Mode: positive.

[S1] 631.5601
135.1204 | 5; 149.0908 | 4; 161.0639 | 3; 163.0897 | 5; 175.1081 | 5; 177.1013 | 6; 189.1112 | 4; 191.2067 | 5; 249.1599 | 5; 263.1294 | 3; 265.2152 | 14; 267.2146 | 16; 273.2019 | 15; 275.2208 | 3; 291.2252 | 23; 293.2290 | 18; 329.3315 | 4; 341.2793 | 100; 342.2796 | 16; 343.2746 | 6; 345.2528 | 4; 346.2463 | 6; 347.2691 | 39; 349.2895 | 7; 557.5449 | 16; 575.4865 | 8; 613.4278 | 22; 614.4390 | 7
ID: Ion formula probably C41H75O4+. Observed at 29.3 min.

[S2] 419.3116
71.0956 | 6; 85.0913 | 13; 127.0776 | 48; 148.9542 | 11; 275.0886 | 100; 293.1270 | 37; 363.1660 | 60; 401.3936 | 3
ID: The ion is C26H43O4+. This scan alone may not settle the call. Much of the strong signal is not assigned to this ion. Observed at 29.3 min.

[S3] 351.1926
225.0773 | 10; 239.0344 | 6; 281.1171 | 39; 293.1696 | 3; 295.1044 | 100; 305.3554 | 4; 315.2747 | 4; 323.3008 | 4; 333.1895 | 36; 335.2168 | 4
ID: The ion is C23H27O3+. This scan alone may not settle the call. Observed at 29.9 min.

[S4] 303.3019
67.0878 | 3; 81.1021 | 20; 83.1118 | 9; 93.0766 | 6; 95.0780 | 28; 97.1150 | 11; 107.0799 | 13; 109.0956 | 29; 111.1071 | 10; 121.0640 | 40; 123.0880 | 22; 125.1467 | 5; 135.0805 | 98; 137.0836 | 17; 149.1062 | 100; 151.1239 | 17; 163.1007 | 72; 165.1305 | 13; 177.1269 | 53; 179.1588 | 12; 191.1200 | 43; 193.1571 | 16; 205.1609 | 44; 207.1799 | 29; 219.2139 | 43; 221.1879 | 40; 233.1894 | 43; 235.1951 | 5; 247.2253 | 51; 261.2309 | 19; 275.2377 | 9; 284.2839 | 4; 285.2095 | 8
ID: The ion is C22H39+. This scan alone may not settle the call. Much of the strong signal is not assigned to this ion. Observed at 29.0 min.

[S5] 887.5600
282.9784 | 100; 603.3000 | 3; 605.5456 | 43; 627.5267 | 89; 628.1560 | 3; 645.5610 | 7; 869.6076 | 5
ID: Ion formula probably C47H84O13P+. This scan alone may not settle the call. Observed at 28.6 min.

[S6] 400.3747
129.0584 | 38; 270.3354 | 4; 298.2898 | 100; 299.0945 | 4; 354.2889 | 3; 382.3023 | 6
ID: Ion formula probably C24H50NO3+. This scan alone may not settle the call. Observed at 29.2 min.

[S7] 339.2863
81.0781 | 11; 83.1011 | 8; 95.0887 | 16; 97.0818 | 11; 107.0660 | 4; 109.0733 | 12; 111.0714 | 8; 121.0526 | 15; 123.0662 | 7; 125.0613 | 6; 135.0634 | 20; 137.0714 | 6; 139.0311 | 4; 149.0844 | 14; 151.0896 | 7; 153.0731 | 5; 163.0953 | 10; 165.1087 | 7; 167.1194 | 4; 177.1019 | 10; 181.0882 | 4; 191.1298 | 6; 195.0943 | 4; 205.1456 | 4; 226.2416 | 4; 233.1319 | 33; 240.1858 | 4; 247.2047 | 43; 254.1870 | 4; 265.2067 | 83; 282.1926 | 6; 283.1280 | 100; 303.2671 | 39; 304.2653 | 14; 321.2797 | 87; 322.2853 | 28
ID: Ion formula probably C21H39O3+. Much of the strong signal is not assigned to this ion. Observed at 28.7 min.

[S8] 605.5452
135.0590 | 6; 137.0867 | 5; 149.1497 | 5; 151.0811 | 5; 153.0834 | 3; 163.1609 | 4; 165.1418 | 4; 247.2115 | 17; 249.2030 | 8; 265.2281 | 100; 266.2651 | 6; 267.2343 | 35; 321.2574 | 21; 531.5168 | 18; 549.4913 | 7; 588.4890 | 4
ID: The ion is C39H73O4+. This scan alone may not settle the call. Observed at 28.9 min.

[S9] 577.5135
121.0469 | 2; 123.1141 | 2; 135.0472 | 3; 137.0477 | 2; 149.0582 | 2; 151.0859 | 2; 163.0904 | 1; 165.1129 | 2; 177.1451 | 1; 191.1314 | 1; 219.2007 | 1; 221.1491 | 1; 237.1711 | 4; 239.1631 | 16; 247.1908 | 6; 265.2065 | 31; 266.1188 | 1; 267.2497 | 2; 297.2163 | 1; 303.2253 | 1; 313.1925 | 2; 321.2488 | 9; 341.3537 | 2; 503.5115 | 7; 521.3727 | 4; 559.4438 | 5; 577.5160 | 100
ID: Ion formula probably C37H69O4+. This scan alone may not settle the call. Observed at 29.6 min.

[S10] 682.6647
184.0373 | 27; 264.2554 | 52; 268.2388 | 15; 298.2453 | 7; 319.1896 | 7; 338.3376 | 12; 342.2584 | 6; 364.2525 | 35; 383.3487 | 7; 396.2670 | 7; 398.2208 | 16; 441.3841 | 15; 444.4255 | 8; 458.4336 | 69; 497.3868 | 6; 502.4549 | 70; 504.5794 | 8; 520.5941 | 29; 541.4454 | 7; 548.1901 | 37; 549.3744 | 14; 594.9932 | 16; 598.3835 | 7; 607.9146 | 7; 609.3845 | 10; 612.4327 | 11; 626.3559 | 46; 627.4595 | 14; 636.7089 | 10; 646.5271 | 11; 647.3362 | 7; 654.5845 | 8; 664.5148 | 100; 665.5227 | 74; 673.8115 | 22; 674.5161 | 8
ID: Ion formula probably C43H88NO4+. Much of the strong signal is not assigned to this ion. Observed at 28.9 min.

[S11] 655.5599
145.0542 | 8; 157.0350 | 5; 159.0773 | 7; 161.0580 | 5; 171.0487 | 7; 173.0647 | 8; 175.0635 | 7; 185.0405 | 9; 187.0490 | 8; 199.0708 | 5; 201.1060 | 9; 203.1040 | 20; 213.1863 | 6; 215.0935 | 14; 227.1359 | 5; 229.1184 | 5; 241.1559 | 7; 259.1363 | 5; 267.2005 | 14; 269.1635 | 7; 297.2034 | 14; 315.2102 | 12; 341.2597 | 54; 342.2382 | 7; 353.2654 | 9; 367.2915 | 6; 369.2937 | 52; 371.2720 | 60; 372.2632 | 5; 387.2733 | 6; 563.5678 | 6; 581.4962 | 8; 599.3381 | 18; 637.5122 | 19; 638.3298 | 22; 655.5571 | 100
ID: The ion is C43H75O4+. This scan alone may not settle the call. Much of the strong signal is not assigned to this ion. Observed at 28.9 min.

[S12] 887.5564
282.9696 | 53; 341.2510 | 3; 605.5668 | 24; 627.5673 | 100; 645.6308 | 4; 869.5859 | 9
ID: Probably PI 38:4, C47H83O13P, as [M+H]+. This scan alone may not settle the call. Observed at 29.7 min.

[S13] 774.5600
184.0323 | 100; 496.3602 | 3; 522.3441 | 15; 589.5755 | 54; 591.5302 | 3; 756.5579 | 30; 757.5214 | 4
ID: Ion formula probably C42H81NO9P+. This scan alone may not settle the call. Observed at 29.6 min.

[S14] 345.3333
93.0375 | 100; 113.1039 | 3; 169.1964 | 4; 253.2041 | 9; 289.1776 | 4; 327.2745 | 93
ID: Ion formula probably C21H45O3+. This scan alone may not settle the call. Much of the strong signal is not assigned to this ion. Observed at 28.7 min.

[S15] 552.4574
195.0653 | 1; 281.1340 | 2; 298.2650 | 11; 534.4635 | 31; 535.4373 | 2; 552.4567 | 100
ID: Ion formula probably C33H62NO5+. This scan alone may not settle the call. Observed at 29.0 min.

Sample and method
Organism: Homo sapiens
Instrument: LTQ Orbitrap Velos
Preparation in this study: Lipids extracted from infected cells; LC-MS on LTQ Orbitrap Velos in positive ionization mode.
Run details: strain: 2B4; time: 72 h post-infection; method: lipidomics, positive ionization, LTQ Orbitrap Velos; material: cells; treatment: mock infection; dose: MOI 5
Data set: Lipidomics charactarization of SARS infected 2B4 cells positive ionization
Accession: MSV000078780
